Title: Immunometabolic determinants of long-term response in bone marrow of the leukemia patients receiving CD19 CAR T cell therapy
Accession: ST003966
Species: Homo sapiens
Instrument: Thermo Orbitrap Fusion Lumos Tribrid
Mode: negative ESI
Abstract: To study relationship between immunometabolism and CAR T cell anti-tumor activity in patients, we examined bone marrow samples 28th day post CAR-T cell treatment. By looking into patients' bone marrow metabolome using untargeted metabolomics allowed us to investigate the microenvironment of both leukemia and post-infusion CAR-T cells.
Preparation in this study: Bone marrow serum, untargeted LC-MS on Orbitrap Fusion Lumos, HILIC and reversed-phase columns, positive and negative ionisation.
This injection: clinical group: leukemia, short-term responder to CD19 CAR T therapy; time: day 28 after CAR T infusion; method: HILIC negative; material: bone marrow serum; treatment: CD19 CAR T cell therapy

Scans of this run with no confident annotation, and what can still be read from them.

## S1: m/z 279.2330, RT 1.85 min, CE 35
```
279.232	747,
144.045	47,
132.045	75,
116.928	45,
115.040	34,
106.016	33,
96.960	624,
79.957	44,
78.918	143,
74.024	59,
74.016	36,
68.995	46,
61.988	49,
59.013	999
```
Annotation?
Likely formula C18H32O2 ([M-H]-, ion C18H31O2-).
Peaks: 279.232: C18H31O2- (precursor); 59.013: C2H3O2-

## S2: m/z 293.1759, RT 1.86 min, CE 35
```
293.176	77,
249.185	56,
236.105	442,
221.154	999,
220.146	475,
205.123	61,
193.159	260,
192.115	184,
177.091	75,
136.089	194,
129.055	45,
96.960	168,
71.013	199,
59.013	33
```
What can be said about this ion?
Likely CC(C)(C)C1=CC(O)(CCC(=O)O)C=C(C(C)(C)C)C1=O or a close isomer (C17H26O4, [M-H]-). Likely class: Prenol lipids.
Peaks: 293.176: C17H25O4- (precursor); 249.185: C16H25O2- (CO2 lost); 236.105: C13H16O4-•; 221.154: C14H21O2- (C3H4O2 lost); 220.146: C14H20O2-•; 205.123: C13H17O2- (C4H8O2 lost); 193.159: C13H21O-; 192.115: C12H16O2-•; 177.091: C11H13O2-; 136.089: C9H12O-•; 129.055: C6H9O3-; 71.013: C3H3O2-
Structure candidates for C17H26O4 [M-H]-, most likely first: CC(C)(C)C1=CC(O)(CCC(=O)O)C=C(C(C)(C)C)C1=O 0.48; not listed 0.52

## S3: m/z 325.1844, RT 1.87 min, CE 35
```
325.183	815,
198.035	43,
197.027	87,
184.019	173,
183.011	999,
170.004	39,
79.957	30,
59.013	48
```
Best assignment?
Tentatively 4-dodecan-6-ylbenzenesulfonic acid, CCCCCCC(CCCCC)c1ccc(S(=O)(=O)O)cc1 or a related isomer (C18H30O3S, [M-H]-).
Peaks: 325.183: C18H29O3S- (precursor); 197.027: C9H9O3S-; 184.019: C8H8O3S-•; 183.011: C8H7O3S-; 59.013: C2H3O2-
Structure candidates for C18H30O3S [M-H]-, most likely first: 4-dodecan-3-ylbenzenesulfonic acid, CCCCCCCCCC(CC)c1ccc(S(=O)(=O)O)cc1 0.30; 4-dodecan-2-ylbenzenesulfonic acid, CCCCCCCCCCC(C)c1ccc(S(=O)(=O)O)cc1 0.09; 4-dodecan-6-ylbenzenesulfonic acid, CCCCCCC(CCCCC)c1ccc(S(=O)(=O)O)cc1 0.03; 4-(4,6,8-trimethylnonan-3-yl)benzenesulfonic acid, CCC(c1ccc(S(=O)(=O)O)cc1)C(C)CC(C)CC(C)C 0.03; not listed 0.55

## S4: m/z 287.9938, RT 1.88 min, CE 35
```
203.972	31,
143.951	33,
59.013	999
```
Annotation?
By mass alone: 59.013 C2H3O2-. Ranked ion formulas (unconfirmed): C8H6N3O7S- 0.11. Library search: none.

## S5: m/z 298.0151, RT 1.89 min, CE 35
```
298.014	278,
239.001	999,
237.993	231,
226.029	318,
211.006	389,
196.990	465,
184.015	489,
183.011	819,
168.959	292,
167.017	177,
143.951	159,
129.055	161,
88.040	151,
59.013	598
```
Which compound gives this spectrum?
Losses from the precursor: C2H4O2 to 237.993. By mass alone: 88.040 C3H6NO2-, 59.013 C2H3O2-. No formula scored well. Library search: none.

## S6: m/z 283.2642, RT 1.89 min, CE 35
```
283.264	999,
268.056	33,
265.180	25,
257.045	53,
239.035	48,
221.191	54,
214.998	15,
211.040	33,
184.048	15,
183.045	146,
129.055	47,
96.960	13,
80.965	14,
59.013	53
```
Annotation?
The ion is C18H35O2-.

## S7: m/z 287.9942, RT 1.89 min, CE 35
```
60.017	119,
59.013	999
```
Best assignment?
By mass alone: 59.013 C2H3O2-. Ranked ion formulas (unconfirmed): C8H8N3O5P2- 0.17. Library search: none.

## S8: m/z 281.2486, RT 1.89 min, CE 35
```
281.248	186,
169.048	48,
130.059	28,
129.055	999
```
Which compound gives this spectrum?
Best ion formula, uncertain: C18H33O2-. This spectrum alone may not be enough to confirm it. Much of the strong signal is not assigned to this ion.

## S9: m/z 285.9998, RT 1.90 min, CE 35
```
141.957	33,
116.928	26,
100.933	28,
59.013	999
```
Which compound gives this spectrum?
By mass alone: 59.013 C2H3O2-. Ranked ion formulas (unconfirmed): C7H10Cl2N3O5- 0.13. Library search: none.

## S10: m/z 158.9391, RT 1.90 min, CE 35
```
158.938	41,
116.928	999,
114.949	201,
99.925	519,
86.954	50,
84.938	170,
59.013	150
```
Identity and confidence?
Likely inorganic or metal-containing ion.

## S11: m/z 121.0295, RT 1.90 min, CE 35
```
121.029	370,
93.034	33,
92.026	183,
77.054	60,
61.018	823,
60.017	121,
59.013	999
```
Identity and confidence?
The ion is C7H5O2-. Possibly formed in the source.

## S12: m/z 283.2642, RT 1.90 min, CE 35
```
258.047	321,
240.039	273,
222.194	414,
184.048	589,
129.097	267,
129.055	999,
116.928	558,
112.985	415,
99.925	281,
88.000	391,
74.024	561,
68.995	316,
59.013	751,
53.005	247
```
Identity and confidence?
The ion is C18H35O2-. A better scan would help confirm this. Much of the strong signal is not assigned to this ion.

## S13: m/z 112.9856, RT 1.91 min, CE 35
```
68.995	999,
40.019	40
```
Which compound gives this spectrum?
Tentatively Trifluoroacetic acid, O=C(O)C(F)(F)F or a related isomer (C2HF3O2, [M-H]-). Likely class: Carboxylic acids and derivatives.
Peaks: 68.995: CF3- (CO2 lost)
Structure candidates for C2HF3O2 [M-H]-, most likely first: Trifluoroacetic acid, O=C(O)C(F)(F)F 0.49; not listed 0.51

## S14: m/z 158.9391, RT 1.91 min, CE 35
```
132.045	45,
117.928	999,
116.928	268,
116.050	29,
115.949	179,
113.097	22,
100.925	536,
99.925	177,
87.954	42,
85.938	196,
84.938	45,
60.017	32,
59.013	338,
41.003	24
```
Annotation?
Likely inorganic or metal-containing ion.

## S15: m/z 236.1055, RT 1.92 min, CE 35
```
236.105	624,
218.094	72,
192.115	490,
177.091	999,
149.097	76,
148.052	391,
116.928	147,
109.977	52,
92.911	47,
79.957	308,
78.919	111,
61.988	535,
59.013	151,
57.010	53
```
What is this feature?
Losses from the precursor: CO2 to 192.115. By mass alone: 59.013 C2H3O2-. Ranked ion formulas (unconfirmed): C9H19NO4P- 0.20. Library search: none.
